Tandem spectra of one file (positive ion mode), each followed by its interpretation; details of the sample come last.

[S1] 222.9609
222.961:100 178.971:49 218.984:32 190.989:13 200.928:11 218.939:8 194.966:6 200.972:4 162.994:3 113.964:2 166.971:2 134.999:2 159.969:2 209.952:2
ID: Reads as inorganic or metal-containing ion. It comes off at 34 s.

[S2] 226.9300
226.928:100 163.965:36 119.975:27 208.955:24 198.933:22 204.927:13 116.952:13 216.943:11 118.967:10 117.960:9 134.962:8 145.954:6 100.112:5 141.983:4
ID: Reads as inorganic or metal-containing ion. It comes off at 35 s.

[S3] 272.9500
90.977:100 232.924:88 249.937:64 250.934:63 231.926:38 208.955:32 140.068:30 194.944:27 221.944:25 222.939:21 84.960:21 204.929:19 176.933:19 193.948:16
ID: Reads as inorganic or metal-containing ion. It comes off at 35 s.

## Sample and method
Source given for the study: environmental samples
Acquired on: Q Exactive
Preparation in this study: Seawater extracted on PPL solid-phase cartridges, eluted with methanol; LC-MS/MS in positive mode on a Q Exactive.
Method: positive mode
Extract: PPL solid-phase extraction
Material: seawater dissolved organic matter
Title: Marine DOM Hawaii K-Bay Survey
MassIVE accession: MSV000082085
